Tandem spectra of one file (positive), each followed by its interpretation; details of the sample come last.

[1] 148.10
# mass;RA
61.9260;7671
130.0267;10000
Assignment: Reads as inorganic or metal-containing ion. This scan alone may not settle the call. Confidence 0.78. It comes off at 521 s.

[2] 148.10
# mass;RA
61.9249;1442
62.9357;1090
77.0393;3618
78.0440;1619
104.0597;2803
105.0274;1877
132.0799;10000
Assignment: Reads as inorganic or metal-containing ion. This scan alone may not settle the call. Confidence 0.78. It comes off at 524 s.

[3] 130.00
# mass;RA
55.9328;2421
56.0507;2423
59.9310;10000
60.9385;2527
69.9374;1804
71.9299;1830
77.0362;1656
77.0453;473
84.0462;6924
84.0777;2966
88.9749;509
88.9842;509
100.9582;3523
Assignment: Reads as inorganic or metal-containing ion. Confidence 0.80. It comes off at 525 s.

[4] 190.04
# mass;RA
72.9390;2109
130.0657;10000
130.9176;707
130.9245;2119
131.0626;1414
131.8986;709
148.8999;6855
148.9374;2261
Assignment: Reads as inorganic or metal-containing ion. This scan alone may not settle the call. Confidence 0.78. The spectrum may be mixed. It comes off at 524 s.

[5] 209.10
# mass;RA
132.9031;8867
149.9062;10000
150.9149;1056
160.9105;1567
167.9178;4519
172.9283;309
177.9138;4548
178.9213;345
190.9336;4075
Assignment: Reads as inorganic or metal-containing ion. Confidence 0.80. It comes off at 523 s.

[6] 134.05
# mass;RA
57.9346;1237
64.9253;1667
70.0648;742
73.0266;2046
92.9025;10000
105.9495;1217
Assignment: Reads as inorganic or metal-containing ion. This scan alone may not settle the call. Confidence 0.78. It comes off at 521 s.

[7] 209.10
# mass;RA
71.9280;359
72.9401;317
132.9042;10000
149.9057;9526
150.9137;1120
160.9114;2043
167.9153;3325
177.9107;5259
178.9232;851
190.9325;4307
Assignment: Reads as inorganic or metal-containing ion. Confidence 0.80. It comes off at 525 s.

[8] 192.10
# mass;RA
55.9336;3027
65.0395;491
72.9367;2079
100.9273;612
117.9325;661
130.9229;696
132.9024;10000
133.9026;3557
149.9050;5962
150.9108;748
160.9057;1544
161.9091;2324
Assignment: Reads as inorganic or metal-containing ion. Confidence 0.80. It comes off at 522 s.

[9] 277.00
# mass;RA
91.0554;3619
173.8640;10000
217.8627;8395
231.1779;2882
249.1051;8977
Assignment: Reads as inorganic or metal-containing ion. This scan alone may not settle the call. Confidence 0.78. It comes off at 525 s.

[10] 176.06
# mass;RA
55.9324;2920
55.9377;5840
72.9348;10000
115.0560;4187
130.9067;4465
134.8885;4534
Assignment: Reads as inorganic or metal-containing ion. This scan alone may not settle the call. Confidence 0.78. It comes off at 524 s.

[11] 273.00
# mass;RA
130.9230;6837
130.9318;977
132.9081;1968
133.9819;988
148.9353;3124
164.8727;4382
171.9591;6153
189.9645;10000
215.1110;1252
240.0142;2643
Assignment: Reads as inorganic or metal-containing ion. Confidence 0.80. It comes off at 523 s.

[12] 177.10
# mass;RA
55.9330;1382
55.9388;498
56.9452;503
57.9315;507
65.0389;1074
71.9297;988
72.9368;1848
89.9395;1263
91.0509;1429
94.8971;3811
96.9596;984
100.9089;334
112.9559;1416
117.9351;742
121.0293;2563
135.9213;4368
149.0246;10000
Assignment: Reads as inorganic or metal-containing ion. This scan alone may not settle the call. Confidence 0.78. It comes off at 522 s.

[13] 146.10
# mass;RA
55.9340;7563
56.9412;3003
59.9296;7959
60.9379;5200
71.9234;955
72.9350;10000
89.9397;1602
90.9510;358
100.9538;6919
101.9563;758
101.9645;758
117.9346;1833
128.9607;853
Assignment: Reads as inorganic or metal-containing ion. Confidence 0.80. It comes off at 522 s.

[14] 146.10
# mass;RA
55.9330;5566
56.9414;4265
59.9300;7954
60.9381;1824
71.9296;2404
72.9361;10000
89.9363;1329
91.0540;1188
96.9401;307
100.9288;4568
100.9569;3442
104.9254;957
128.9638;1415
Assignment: Reads as inorganic or metal-containing ion. Confidence 0.80. It comes off at 524 s.

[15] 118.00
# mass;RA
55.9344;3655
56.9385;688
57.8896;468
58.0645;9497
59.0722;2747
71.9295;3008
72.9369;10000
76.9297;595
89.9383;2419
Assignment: Reads as inorganic or metal-containing ion. Confidence 0.80. It comes off at 525 s.

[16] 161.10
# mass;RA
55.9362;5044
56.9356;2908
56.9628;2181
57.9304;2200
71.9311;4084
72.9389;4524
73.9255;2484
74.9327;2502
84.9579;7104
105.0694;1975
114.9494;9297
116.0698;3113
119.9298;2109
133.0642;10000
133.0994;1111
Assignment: Reads as inorganic or metal-containing ion. This scan alone may not settle the call. Confidence 0.78. It comes off at 522 s.

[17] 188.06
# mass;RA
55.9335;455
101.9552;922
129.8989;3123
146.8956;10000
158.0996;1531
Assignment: Reads as inorganic or metal-containing ion. Confidence 0.80. The spectrum may be mixed. It comes off at 524 s.

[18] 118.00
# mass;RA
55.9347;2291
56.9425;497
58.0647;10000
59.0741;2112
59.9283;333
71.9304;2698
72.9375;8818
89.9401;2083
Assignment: Reads as inorganic or metal-containing ion. Confidence 0.80. It comes off at 522 s.

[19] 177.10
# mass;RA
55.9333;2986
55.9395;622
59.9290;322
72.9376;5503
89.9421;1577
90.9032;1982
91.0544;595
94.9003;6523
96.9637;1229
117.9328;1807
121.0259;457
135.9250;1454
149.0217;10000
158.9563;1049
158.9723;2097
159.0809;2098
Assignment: Reads as inorganic or metal-containing ion. This scan alone may not settle the call. Confidence 0.78. It comes off at 525 s.

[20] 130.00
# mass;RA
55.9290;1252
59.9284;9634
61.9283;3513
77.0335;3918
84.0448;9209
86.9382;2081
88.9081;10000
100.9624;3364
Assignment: Reads as inorganic or metal-containing ion. This scan alone may not settle the call. Confidence 0.78. It comes off at 522 s.

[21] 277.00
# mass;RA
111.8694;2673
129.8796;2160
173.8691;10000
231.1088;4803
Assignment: Reads as inorganic or metal-containing ion. This scan alone may not settle the call. Confidence 0.78. It comes off at 522 s.

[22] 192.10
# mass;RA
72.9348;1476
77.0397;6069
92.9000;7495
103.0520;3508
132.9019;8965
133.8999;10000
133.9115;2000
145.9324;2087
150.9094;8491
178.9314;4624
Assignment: Reads as inorganic or metal-containing ion. This scan alone may not settle the call. Confidence 0.78. It comes off at 524 s.

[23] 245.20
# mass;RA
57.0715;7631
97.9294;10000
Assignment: Reads as inorganic or metal-containing ion. This scan alone may not settle the call. Confidence 0.78. It comes off at 523 s.

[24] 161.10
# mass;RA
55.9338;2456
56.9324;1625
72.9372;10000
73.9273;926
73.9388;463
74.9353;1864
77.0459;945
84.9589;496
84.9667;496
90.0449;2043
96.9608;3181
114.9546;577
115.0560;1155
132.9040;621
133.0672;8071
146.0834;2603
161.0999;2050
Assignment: Reads as inorganic or metal-containing ion. This scan alone may not settle the call. Confidence 0.78. It comes off at 525 s.

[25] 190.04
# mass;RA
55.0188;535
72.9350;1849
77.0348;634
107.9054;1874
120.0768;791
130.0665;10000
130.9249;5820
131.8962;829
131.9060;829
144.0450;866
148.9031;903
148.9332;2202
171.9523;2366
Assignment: Reads as inorganic or metal-containing ion. This scan alone may not settle the call. Confidence 0.78. It comes off at 521 s.

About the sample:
Instrument: ABI Sciex 5600 TripleTOF
Preparation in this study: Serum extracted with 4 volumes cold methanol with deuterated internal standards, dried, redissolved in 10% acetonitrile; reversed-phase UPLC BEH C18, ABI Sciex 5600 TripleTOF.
Run type: standard
Run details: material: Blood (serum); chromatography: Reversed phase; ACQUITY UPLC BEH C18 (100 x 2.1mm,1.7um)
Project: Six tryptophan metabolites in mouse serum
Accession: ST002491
